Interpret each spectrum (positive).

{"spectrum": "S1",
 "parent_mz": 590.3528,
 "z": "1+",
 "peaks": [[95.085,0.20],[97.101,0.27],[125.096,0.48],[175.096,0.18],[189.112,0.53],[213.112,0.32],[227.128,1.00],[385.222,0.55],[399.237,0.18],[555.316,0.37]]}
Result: Best ion formula, uncertain: C29H52NO11+. It comes off at 6.0 min.
Assigned peaks: 555.316 = C29H47O10+ loss of H2O + NH3; 399.237 = C21H35O7+; 385.222 = C20H33O7+; 227.128 = C12H19O4+; 213.112 = C11H17O4+; 189.112 = C9H17O4+; 175.096 = C8H15O4+; 125.096 = C8H13O+; 97.101 = C7H13+; 95.085 = C7H11+

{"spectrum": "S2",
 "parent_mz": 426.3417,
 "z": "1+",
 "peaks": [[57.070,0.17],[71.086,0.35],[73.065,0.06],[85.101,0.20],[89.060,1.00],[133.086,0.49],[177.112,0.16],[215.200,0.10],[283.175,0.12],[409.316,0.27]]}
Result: [M+NH4]+ of C21H44O7; a weak lead is CCCCCCCCCOCCOCCOCCOCCOCCOCCO or something close to it. Class: Organooxygen compounds. Estimated probability 0.51. It comes off at 6.1 min.
Assigned peaks: 409.316 = C21H45O7+ loss of NH3; 283.175 = C12H27O7+; 215.200 = C13H27O2+; 177.112 = C8H17O4+; 89.060 = C4H9O2+; 85.101 = C6H13+; 73.065 = C4H9O+; 71.086 = C5H11+; 57.070 = C4H9+
Structure candidates for C21H44O7 [M+NH4]+, most likely first: CCCCCCCCCOCCOCCOCCOCCOCCOCCO, p=0.37; CC(C)CCCCCCOCCOCCOCCOCCOCCOCCO (in silico), p=0.04; other, p=0.59

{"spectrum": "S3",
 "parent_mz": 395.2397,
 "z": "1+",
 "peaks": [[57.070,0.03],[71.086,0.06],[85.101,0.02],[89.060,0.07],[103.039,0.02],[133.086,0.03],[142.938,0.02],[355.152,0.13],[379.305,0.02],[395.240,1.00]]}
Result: Ion C20H36NaO6+, likely [M+Na]+ of C20H36O6; structure open. Estimated probability 0.75. It comes off at 6.3 min.
Assigned peaks: 395.240 = C20H36NaO6+ (precursor); 103.039 = C4H7O3+; 89.060 = C4H9O2+; 85.101 = C6H13+; 71.086 = C5H11+; 57.070 = C4H9+

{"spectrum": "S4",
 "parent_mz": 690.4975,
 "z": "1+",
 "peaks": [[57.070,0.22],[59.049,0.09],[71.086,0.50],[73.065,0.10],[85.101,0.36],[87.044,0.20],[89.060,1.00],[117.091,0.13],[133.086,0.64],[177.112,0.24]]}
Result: [M+NH4]+ of C33H68O13; best candidate, uncertain: CCCCCCCCCOCCOCCOCCOCCOCCOCCOCCOCCOCCOCCOCCOCCO. Class: Organooxygen compounds. Estimated probability 0.53. It comes off at 6.0 min.
Assigned peaks: 177.112 = C8H17O4+; 117.091 = C6H13O2+; 89.060 = C4H9O2+; 87.044 = C4H7O2+; 85.101 = C6H13+; 73.065 = C4H9O+; 71.086 = C5H11+; 59.049 = C3H7O+; 57.070 = C4H9+
Structure candidates for C33H68O13 [M+NH4]+, most likely first: CCCCCCCCCOCCOCCOCCOCCOCCOCCOCCOCCOCCOCCOCCOCCO, p=0.53; other, p=0.47

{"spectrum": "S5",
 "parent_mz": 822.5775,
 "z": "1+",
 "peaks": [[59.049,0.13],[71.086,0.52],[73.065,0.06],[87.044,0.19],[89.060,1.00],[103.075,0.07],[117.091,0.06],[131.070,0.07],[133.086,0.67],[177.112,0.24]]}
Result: Ion C39H84NO16+, likely [M+NH4]+ of C39H80O16; structure open. Estimated probability 0.73. It comes off at 6.1 min.
Assigned peaks: 177.112 = C8H17O4+; 131.070 = C6H11O3+; 117.091 = C6H13O2+; 103.075 = C5H11O2+; 89.060 = C4H9O2+; 87.044 = C4H7O2+; 73.065 = C4H9O+; 71.086 = C5H11+; 59.049 = C3H7O+
Structure candidates for C39H80O16 [M+NH4]+, most likely first: CCCCCCCCCOCCOCCOCCOCCOCCOCCOCCOCCOCCOCCOCCOCCOCCOCCOCCO, p=0.34; CCCCCCC(C)COCCOCCOCCOCCOCCOCCOCCOCCOCCOCCOCCOCCOCCOCCOCCO (in silico), p=0.03; other, p=0.63

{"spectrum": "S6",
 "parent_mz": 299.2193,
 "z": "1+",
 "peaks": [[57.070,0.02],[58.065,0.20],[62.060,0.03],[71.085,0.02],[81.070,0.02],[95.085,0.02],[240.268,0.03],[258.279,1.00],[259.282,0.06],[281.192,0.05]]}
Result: Composition C15H32NaO4+; not identified further. This ion alone may not settle the call. Much of the strong signal is not assigned to this ion. It comes off at 6.3 min.

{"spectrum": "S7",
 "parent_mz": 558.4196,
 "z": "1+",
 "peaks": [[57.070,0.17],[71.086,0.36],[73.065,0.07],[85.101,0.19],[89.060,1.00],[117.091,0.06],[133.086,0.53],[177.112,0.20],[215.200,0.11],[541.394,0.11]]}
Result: [M+NH4]+ of C27H56O10; best candidate, uncertain: CCCCCCCCCOCCOCCOCCOCCOCCOCCOCCOCCOCCO. Class: Organooxygen compounds. Estimated probability 0.54. It comes off at 6.2 min.
Assigned peaks: 541.394 = C27H57O10+ loss of NH3; 215.200 = C13H27O2+; 177.112 = C8H17O4+; 117.091 = C6H13O2+; 89.060 = C4H9O2+; 85.101 = C6H13+; 73.065 = C4H9O+; 71.086 = C5H11+; 57.070 = C4H9+
Structure candidates for C27H56O10 [M+NH4]+, most likely first: CCCCCCCCCOCCOCCOCCOCCOCCOCCOCCOCCOCCO, p=0.54; other, p=0.46

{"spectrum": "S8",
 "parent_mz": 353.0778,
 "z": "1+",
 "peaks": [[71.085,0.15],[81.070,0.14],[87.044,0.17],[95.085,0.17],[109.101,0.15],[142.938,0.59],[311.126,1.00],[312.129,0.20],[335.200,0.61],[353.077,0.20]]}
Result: Best ion formula, uncertain: C18H18KO5+. This scan alone may not settle the call. It comes off at 6.0 min.

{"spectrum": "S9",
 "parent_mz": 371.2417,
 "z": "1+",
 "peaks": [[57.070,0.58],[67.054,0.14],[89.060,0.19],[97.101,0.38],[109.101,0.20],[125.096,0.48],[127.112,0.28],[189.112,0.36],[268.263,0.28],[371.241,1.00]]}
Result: Best ion formula, uncertain: C20H35O6+. Estimated probability 0.88. It comes off at 6.0 min.
Assigned peaks: 371.241 = C20H35O6+ (precursor); 189.112 = C9H17O4+; 127.112 = C8H15O+; 125.096 = C8H13O+; 109.101 = C8H13+; 97.101 = C7H13+; 89.060 = C4H9O2+; 67.054 = C5H7+; 57.070 = C4H9+

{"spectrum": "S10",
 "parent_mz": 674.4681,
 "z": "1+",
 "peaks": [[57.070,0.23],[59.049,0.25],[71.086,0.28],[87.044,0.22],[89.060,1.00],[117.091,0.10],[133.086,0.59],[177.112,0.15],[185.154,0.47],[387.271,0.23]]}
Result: Best ion formula, uncertain: C32H68NO13+. Estimated probability 0.60. It comes off at 6.1 min.
Assigned peaks: 185.154 = C11H21O2+; 177.112 = C8H17O4+; 117.091 = C6H13O2+; 89.060 = C4H9O2+; 87.044 = C4H7O2+; 71.086 = C5H11+; 59.049 = C3H7O+; 57.070 = C4H9+

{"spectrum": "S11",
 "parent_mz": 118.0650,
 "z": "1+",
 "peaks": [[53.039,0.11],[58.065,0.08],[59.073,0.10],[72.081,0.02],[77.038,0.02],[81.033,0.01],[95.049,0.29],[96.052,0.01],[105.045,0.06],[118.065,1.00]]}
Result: Best ion formula, uncertain: C8H8N+. It comes off at 6.0 min.

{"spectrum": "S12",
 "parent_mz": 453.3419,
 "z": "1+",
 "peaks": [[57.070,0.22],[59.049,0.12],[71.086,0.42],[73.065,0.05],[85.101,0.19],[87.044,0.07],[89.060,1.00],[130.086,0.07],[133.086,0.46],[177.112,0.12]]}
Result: [M+H]+ of C23H48O8; best candidate, uncertain: CCCCCCCCCOCCOCCOCCOCCOCCOCCOCCO. Class: Organooxygen compounds. Estimated probability 0.54. It comes off at 6.3 min.
Assigned peaks: 177.112 = C8H17O4+; 89.060 = C4H9O2+; 87.044 = C4H7O2+; 85.101 = C6H13+; 73.065 = C4H9O+; 71.086 = C5H11+; 59.049 = C3H7O+; 57.070 = C4H9+
Structure candidates for C23H48O8 [M+H]+, most likely first: CCCCCCCCCOCCOCCOCCOCCOCCOCCOCCO, p=0.54; CC(C)CCCCCCOCCOCCOCCOCCOCCOCCOCCO (in silico), p=0.03; other, p=0.43

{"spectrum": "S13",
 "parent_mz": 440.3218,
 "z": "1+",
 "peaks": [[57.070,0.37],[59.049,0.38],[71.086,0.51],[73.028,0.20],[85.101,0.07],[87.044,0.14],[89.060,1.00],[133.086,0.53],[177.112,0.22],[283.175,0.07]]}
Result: [M+NH4]+ of C21H42O8; best candidate, uncertain: CCCCCCCCCOCCOCCOCCOCCOCCOCC(=O)O. This scan alone may not settle the call. Estimated probability 0.64. It comes off at 6.4 min.
Assigned peaks: 283.175 = C12H27O7+; 177.112 = C8H17O4+; 89.060 = C4H9O2+; 87.044 = C4H7O2+; 85.101 = C6H13+; 73.028 = C3H5O2+; 71.086 = C5H11+; 59.049 = C3H7O+; 57.070 = C4H9+
Structure candidates for C21H42O8 [M+NH4]+, most likely first: CCCCCCCCCOCCOCCOCCOCCOCCOCC(=O)O, p=0.64; other, p=0.36

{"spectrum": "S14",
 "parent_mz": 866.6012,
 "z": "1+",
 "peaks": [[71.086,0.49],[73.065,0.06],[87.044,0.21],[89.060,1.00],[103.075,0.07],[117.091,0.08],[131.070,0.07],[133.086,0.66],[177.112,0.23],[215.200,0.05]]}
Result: [M+NH4]+ of C41H84O17; a weak lead is CCCCCCCCCOCCOCCOCCOCCOCCOCCOCCOCCOCCOCCOCCOCCOCCOCCOCCOCCO or something close to it. Estimated probability 0.51. It comes off at 6.1 min.
Assigned peaks: 215.200 = C13H27O2+; 177.112 = C8H17O4+; 131.070 = C6H11O3+; 117.091 = C6H13O2+; 103.075 = C5H11O2+; 89.060 = C4H9O2+; 87.044 = C4H7O2+; 73.065 = C4H9O+; 71.086 = C5H11+
Structure candidates for C41H84O17 [M+NH4]+, most likely first: CCCCCCCCCOCCOCCOCCOCCOCCOCCOCCOCCOCCOCCOCCOCCOCCOCCOCCOCCO, p=0.41; other, p=0.59

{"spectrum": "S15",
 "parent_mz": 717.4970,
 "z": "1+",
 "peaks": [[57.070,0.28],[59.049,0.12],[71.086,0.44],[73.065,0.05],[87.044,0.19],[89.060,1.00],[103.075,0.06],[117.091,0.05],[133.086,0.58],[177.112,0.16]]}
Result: [M+H]+ of C35H72O14; best candidate, uncertain: CCCCCCCCCOCCOCCOCCOCCOCCOCCOCCOCCOCCOCCOCCOCCOCCO. Estimated probability 0.50. It comes off at 6.1 min.
Assigned peaks: 177.112 = C8H17O4+; 117.091 = C6H13O2+; 103.075 = C5H11O2+; 89.060 = C4H9O2+; 87.044 = C4H7O2+; 73.065 = C4H9O+; 71.086 = C5H11+; 59.049 = C3H7O+; 57.070 = C4H9+
Structure candidates for C35H72O14 [M+H]+, most likely first: CCCCCCCCCOCCOCCOCCOCCOCCOCCOCCOCCOCCOCCOCCOCCOCCO, p=0.50; other, p=0.50

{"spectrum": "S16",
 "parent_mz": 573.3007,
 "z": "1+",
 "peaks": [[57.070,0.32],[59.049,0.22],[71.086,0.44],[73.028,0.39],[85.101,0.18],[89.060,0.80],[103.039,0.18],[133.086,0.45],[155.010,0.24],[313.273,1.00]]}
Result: A weak lead: LPI 16:0, C25H49O12P, [M+H]+. This scan alone may not settle the call. Estimated probability 0.67. It comes off at 6.3 min.
Assigned peaks: 313.273 = C19H37O3+; 155.010 = C3H8O5P+; 103.039 = C4H7O3+; 89.060 = C4H9O2+; 85.101 = C6H13+; 73.028 = C3H5O2+; 71.086 = C5H11+; 59.049 = C3H7O+; 57.070 = C4H9+

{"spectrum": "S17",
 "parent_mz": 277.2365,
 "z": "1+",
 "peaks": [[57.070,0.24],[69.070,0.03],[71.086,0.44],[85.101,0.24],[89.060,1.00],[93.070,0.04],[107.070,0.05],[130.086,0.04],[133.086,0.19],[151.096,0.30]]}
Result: [M+H]+ of C15H32O4; best candidate, uncertain: 2-[2-(2-nonoxyethoxy)ethoxy]ethanol, CCCCCCCCCOCCOCCOCCO. Class: Organooxygen compounds. Estimated probability 0.64. It comes off at 6.2 min.
Assigned peaks: 151.096 = C6H15O4+; 107.070 = C4H11O3+; 85.101 = C6H13+; 71.086 = C5H11+; 57.070 = C4H9+
Structure candidates for C15H32O4 [M+H]+, most likely first: 2-[2-(2-nonoxyethoxy)ethoxy]ethanol, CCCCCCCCCOCCOCCOCCO, p=0.64; other, p=0.36

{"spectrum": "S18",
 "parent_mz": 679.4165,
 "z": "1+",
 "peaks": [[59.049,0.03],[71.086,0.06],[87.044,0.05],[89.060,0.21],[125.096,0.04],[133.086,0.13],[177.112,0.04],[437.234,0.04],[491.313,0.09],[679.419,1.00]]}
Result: Best ion formula, uncertain: C39H60NaO8+. The call may need more than this one scan. Estimated probability 0.59. It comes off at 6.4 min.
Assigned peaks: 679.419 = C39H60NaO8+ (precursor); 491.313 = C30H44NaO4+; 125.096 = C8H13O+; 87.044 = C4H7O2+; 71.086 = C5H11+; 59.049 = C3H7O+
Structure candidates for C39H60O8 [M+Na]+, most likely first: CC(C)(C)c1cc(CCC(=O)OCC(CO)(CO)COC(=O)CCc2cc(C(C)(C)C)c(O)c(C(C)(C)C)c2)cc(C(C)(C)C)c1O, p=0.26; other, p=0.74

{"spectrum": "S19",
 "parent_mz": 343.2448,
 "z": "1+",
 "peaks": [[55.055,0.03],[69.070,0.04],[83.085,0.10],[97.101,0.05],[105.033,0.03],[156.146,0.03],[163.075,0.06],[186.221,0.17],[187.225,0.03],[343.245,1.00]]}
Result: Composition C17H36NaO5+; not identified further. This ion alone may not settle the call. It comes off at 6.3 min.

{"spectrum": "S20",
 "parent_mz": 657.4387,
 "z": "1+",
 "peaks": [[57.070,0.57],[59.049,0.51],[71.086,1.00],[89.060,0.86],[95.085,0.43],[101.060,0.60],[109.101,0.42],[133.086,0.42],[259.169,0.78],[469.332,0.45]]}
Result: Fragments with one fitting formula: 109.101 C8H13+, 101.060 C5H9O2+, 95.085 C7H11+, 89.060 C4H9O2+, 71.086 C5H11+, 59.049 C3H7O+, 57.070 C4H9+. Commonly read as 89.060 (polyethylene glycol unit), though other structures fit. Formula: undetermined. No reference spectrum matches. It comes off at 6.4 min.

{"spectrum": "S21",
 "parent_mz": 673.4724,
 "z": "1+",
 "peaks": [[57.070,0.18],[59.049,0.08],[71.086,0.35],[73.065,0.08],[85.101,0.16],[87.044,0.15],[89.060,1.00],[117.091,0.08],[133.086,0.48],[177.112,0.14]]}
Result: Best ion formula, uncertain: C33H69O13+. Estimated probability 0.77. It comes off at 6.2 min.
Assigned peaks: 177.112 = C8H17O4+; 117.091 = C6H13O2+; 89.060 = C4H9O2+; 87.044 = C4H7O2+; 85.101 = C6H13+; 73.065 = C4H9O+; 71.086 = C5H11+; 59.049 = C3H7O+; 57.070 = C4H9+

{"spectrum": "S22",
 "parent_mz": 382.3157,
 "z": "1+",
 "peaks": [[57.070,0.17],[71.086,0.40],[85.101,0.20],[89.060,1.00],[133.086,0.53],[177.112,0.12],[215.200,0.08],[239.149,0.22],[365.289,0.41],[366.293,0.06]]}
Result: [M+NH4]+ of C19H40O6; a weak lead is 3,6,9,12,15-Pentaoxatetracosan-1-ol, CCCCCCCCCOCCOCCOCCOCCOCCO or something close to it. Class: Organooxygen compounds. Estimated probability 0.51. It comes off at 6.3 min.
Assigned peaks: 365.289 = C19H41O6+ loss of NH3; 239.149 = C10H23O6+; 177.112 = C8H17O4+; 89.060 = C4H9O2+; 85.101 = C6H13+; 71.086 = C5H11+; 57.070 = C4H9+
Structure candidates for C19H40O6 [M+NH4]+, most likely first: 3,6,9,12,15-Pentaoxatetracosan-1-ol, CCCCCCCCCOCCOCCOCCOCCOCCO, p=0.37; CCC(C)CCCCCOCCOCCOCCOCCOCCO, p=0.07; CCCCCCC(C)COCCOCCOCCOCCOCCO, p=0.07; CCCC(C)CCCCOCCOCCOCCOCCOCCO, p=0.05; CCCCCC(C)CCOCCOCCOCCOCCOCCO, p=0.05; other, p=0.39

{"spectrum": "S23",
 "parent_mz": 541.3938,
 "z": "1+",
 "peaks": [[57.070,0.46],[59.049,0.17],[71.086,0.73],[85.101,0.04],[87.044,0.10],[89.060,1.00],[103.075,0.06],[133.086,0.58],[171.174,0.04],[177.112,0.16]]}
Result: [M+H]+ of C27H56O10; a weak lead is CCCCCCCCCOCCOCCOCCOCCOCCOCCOCCOCCOCCO or something close to it. Class: Organooxygen compounds. Estimated probability 0.52. It comes off at 6.1 min.
Assigned peaks: 177.112 = C8H17O4+; 171.174 = C11H23O+; 103.075 = C5H11O2+; 89.060 = C4H9O2+; 87.044 = C4H7O2+; 85.101 = C6H13+; 71.086 = C5H11+; 59.049 = C3H7O+; 57.070 = C4H9+
Structure candidates for C27H56O10 [M+H]+, most likely first: CCCCCCCCCOCCOCCOCCOCCOCCOCCOCCOCCOCCO, p=0.41; other, p=0.59

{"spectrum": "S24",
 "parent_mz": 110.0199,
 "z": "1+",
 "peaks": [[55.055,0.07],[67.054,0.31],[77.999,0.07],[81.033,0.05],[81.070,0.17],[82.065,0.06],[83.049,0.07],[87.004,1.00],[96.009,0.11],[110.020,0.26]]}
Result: Formula: undetermined. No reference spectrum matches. It comes off at 6.0 min.

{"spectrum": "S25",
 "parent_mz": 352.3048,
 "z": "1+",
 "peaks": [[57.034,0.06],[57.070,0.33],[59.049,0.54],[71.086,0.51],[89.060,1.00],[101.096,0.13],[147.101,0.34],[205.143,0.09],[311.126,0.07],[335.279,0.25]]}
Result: Ion C18H42NO5+, likely [M+NH4]+ of C18H38O5; structure open. Class: Organooxygen compounds. Estimated probability 0.87. It comes off at 6.4 min.
Assigned peaks: 335.279 = C18H39O5+ loss of NH3; 147.101 = C7H15O3+; 101.096 = C6H13O+; 71.086 = C5H11+; 59.049 = C3H7O+; 57.070 = C4H9+; 57.034 = C3H5O+
Structure candidates for C18H38O5 [M+NH4]+, most likely first: 2-[2-[2-(2-decoxyethoxy)ethoxy]ethoxy]ethanol, CCCCCCCCCCOCCOCCOCCOCCO, p=0.09; CCCCCCCCOCC(C)OCC(C)OCCOCCO (in silico), p=0.05; CCCCC(CC)COCC(C)OCC(C)OCCOCCO (in silico), p=0.03; other, p=0.83

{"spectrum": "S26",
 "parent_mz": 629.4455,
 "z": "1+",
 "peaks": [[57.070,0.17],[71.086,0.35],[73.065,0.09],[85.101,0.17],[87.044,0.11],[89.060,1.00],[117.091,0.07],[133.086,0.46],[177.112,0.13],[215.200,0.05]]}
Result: [M+H]+ of C31H64O12; a weak lead is CCCCCCCCCOCCOCCOCCOCCOCCOCCOCCOCCOCCOCCOCCO or something close to it. Estimated probability 0.52. It comes off at 6.2 min.
Assigned peaks: 215.200 = C13H27O2+; 177.112 = C8H17O4+; 117.091 = C6H13O2+; 89.060 = C4H9O2+; 87.044 = C4H7O2+; 85.101 = C6H13+; 73.065 = C4H9O+; 71.086 = C5H11+; 57.070 = C4H9+
Structure candidates for C31H64O12 [M+H]+, most likely first: CCCCCCCCCOCCOCCOCCOCCOCCOCCOCCOCCOCCOCCOCCO, p=0.38; other, p=0.62

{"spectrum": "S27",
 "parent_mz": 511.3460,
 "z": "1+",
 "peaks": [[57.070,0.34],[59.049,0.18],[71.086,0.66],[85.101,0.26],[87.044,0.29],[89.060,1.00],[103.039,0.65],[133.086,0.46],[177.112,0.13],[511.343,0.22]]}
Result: Best ion formula, uncertain: C25H51O10+. This ion alone may not settle the call. Estimated probability 0.55. It comes off at 6.2 min.
Assigned peaks: 511.343 = C25H51O10+ (precursor); 177.112 = C8H17O4+; 103.039 = C4H7O3+; 89.060 = C4H9O2+; 87.044 = C4H7O2+; 85.101 = C6H13+; 71.086 = C5H11+; 59.049 = C3H7O+; 57.070 = C4H9+

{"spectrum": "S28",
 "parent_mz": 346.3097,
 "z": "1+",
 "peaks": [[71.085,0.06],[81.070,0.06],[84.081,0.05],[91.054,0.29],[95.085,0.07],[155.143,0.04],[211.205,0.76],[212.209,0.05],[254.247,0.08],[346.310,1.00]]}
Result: Ion C23H40NO+, likely [M]+ of C23H40NO; structure open. Estimated probability 0.76. It comes off at 6.0 min.
Assigned peaks: 346.310 = C23H40NO+ (precursor); 254.247 = C16H32NO+ loss of C7H8; 211.205 = C14H27O+; 155.143 = C10H19O+; 95.085 = C7H11+; 91.054 = C7H7+; 84.081 = C5H10N+; 81.070 = C6H9+; 71.085 = C5H11+
Structure candidates for C23H40NO [M]+, most likely first: CCCCCCCCCC(=O)CCCC[N+](C)(C)Cc1ccccc1 (in silico), p=0.19; other, p=0.81

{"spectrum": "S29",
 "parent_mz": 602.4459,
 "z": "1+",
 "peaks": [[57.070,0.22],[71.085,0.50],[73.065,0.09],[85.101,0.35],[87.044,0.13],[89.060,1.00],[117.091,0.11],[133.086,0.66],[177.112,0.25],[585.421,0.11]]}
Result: [M+NH4]+ of C29H60O11; best candidate, uncertain: CCCCCCCCCOCCOCCOCCOCCOCCOCCOCCOCCOCCOCCO. Class: Organooxygen compounds. Estimated probability 0.59. It comes off at 6.0 min.
Assigned peaks: 585.421 = C29H61O11+ loss of NH3; 177.112 = C8H17O4+; 117.091 = C6H13O2+; 89.060 = C4H9O2+; 87.044 = C4H7O2+; 85.101 = C6H13+; 73.065 = C4H9O+; 71.085 = C5H11+; 57.070 = C4H9+
Structure candidates for C29H60O11 [M+NH4]+, most likely first: CCCCCCCCCOCCOCCOCCOCCOCCOCCOCCOCCOCCOCCO, p=0.59; other, p=0.41

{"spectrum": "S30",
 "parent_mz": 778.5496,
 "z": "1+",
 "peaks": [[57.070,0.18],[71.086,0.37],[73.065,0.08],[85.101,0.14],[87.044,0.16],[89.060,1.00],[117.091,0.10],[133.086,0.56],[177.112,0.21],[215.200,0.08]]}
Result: [M+NH4]+ of C37H76O15; a weak lead is CCCCCCCCCOCCOCCOCCOCCOCCOCCOCCOCCOCCOCCOCCOCCOCCOCCO or something close to it. Estimated probability 0.50. It comes off at 6.3 min.
Assigned peaks: 215.200 = C13H27O2+; 177.112 = C8H17O4+; 117.091 = C6H13O2+; 89.060 = C4H9O2+; 87.044 = C4H7O2+; 85.101 = C6H13+; 73.065 = C4H9O+; 71.086 = C5H11+; 57.070 = C4H9+
Structure candidates for C37H76O15 [M+NH4]+, most likely first: CCCCCCCCCOCCOCCOCCOCCOCCOCCOCCOCCOCCOCCOCCOCCOCCOCCO, p=0.38; other, p=0.62

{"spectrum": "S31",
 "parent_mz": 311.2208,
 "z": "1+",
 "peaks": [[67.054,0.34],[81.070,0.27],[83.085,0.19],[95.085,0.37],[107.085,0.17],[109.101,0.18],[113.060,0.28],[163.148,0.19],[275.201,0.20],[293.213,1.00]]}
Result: Composition C18H31O4+; not identified further. Estimated probability 1.00. It comes off at 6.1 min.
Assigned peaks: 163.148 = C12H19+; 113.060 = C6H9O2+; 109.101 = C8H13+; 107.085 = C8H11+; 95.085 = C7H11+; 83.085 = C6H11+; 81.070 = C6H9+; 67.054 = C5H7+

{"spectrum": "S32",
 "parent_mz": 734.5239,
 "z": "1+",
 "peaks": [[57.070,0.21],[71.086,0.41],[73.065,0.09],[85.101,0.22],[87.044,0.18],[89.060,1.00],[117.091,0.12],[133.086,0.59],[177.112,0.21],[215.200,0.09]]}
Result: [M+NH4]+ of C35H72O14; a weak lead is CCCCCCCCCOCCOCCOCCOCCOCCOCCOCCOCCOCCOCCOCCOCCOCCO or something close to it. Class: Organooxygen compounds. Estimated probability 0.52. It comes off at 6.1 min.
Assigned peaks: 215.200 = C13H27O2+; 177.112 = C8H17O4+; 117.091 = C6H13O2+; 89.060 = C4H9O2+; 87.044 = C4H7O2+; 85.101 = C6H13+; 73.065 = C4H9O+; 71.086 = C5H11+; 57.070 = C4H9+
Structure candidates for C35H72O14 [M+NH4]+, most likely first: CCCCCCCCCOCCOCCOCCOCCOCCOCCOCCOCCOCCOCCOCCOCCOCCO, p=0.40; other, p=0.60

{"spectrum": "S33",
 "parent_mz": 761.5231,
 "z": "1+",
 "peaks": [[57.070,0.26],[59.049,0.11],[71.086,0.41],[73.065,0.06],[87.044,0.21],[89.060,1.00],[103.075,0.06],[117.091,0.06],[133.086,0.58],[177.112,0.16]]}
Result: Fragments with one fitting formula: 117.091 C6H13O2+, 103.075 C5H11O2+, 89.060 C4H9O2+, 87.044 C4H7O2+, 73.065 C4H9O+, 71.086 C5H11+, 59.049 C3H7O+, 57.070 C4H9+. Commonly read as 89.060 (polyethylene glycol unit), though other structures fit. Formula: undetermined. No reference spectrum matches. It comes off at 6.1 min.

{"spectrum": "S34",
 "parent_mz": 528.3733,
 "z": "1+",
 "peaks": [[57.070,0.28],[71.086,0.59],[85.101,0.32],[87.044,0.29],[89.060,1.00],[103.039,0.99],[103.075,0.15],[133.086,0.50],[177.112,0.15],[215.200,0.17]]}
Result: [M+NH4]+ of C25H50O10; best candidate, uncertain: CCCCCCCCCOCCOCCOCCOCCOCCOCCOCCOCC(=O)O. Class: Carboxylic acids and derivatives. Estimated probability 0.69. It comes off at 6.2 min.
Assigned peaks: 215.200 = C13H27O2+; 177.112 = C8H17O4+; 103.075 = C5H11O2+; 103.039 = C4H7O3+; 89.060 = C4H9O2+; 87.044 = C4H7O2+; 85.101 = C6H13+; 71.086 = C5H11+; 57.070 = C4H9+
Structure candidates for C25H50O10 [M+NH4]+, most likely first: CCCCCCCCCOCCOCCOCCOCCOCCOCCOCCOCC(=O)O, p=0.69; other, p=0.31

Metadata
Source given for the study: built environment
Acquired on: Q Exactive
Method: C18 positive ESI Q Exactive Plus
Extract: 50% ethanol
Material: metal surface swab
Setting: office building
Surface location: water_fountain
Title: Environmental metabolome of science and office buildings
